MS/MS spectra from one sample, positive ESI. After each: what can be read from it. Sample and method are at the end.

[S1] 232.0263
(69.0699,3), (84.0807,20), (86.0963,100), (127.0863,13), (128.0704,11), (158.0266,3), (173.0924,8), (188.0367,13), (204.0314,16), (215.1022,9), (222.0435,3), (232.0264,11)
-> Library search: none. Formula: undetermined. Precursor loses CO to 204.0314, CO2 to 188.0367. By mass alone: 128.0704 C6H10NO2+. Observed at 64 s.

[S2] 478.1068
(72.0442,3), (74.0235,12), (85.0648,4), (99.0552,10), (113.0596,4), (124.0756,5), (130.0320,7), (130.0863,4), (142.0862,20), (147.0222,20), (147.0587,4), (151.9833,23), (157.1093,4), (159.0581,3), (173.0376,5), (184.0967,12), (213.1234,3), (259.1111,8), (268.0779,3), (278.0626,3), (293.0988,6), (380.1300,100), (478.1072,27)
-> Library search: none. Formula: undetermined. Precursor loses H3PO4 to 380.1300. By mass alone: 142.0862 C7H12NO2+, 99.0552 C4H7N2O+, 74.0235 C2H4NO2+. Observed at 64 s.

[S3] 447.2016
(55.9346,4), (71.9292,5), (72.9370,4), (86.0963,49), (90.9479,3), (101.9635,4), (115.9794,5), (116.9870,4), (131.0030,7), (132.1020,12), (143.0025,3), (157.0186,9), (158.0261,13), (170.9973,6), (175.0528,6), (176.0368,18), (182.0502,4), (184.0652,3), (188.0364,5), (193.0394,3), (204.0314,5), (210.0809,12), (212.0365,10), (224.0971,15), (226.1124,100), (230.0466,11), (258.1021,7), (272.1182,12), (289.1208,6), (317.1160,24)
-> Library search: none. Formula: undetermined. By mass alone: 132.1020 C6H14NO2+, 86.0963 C5H12N+. Commonly read as 86.0963 (leucine or isoleucine immonium), though other structures fit. Observed at 65 s.

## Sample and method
Source: Mus musculus
Acquired on: Q Exactive
Preparation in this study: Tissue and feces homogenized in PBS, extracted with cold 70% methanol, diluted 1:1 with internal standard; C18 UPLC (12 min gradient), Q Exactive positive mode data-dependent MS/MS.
Sample: genotype: Baat knockout; extract: 70% methanol; material: kidney
Data set: BAAT knockout mouse metabolome
Tags: Mouse, bile acid, BAAT
